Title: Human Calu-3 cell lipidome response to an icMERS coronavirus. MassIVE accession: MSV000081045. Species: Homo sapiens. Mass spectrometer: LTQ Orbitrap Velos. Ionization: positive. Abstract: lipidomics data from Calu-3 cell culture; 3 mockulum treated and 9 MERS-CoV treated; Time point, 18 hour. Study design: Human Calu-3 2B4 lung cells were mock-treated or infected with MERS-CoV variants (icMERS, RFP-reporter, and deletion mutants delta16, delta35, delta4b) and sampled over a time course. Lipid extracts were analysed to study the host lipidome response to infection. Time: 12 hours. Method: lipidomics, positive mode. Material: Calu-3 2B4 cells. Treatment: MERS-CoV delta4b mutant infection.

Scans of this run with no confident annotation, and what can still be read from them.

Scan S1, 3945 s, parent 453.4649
{"mz_values": [453.4671, 229.2164, 163.1484, 153.1276, 149.1327, 139.1120, 135.1170, 125.0962, 121.1013, 117.0910, 109.1012, 103.0753, 97.1011, 95.0854], "intensity_values": [100.0, 18.9, 24.6, 27.9, 34.3, 34.7, 38.6, 27.9, 28.8, 26.1, 25.0, 55.4, 39.9, 27.4], "label": ["C30H61O2+ (precursor)", "C14H29O2+", "C12H19+", "C10H17O+", "C11H17+", "C9H15O+", "C10H15+", "C8H13O+", "C9H13+", "C6H13O2+", "C8H13+", "C5H11O2+", "C7H13+", "C7H11+"]}
Which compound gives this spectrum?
Tentative composition C30H61O2+. Likely class: Fatty Acyls.

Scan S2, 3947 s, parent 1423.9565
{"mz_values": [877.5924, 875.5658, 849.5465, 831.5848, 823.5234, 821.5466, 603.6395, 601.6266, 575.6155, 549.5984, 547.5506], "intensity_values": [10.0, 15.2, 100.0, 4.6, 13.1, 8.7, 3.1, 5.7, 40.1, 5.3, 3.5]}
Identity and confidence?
Tentative composition C77H142NaO17P2+. A better scan would help confirm this. Much of the strong signal is not assigned to this ion.

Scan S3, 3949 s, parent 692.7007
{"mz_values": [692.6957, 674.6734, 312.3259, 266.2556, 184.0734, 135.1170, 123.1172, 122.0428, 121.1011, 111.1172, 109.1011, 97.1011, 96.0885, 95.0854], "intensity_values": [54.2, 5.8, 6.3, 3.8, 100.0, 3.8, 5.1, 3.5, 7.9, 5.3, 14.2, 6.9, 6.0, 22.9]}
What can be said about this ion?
Small ions: 123.1172 C9H15+, 121.1011 C9H13+, 111.1172 C8H15+, 109.1011 C8H13+, 97.1011 C7H13+, 95.0854 C7H11+.
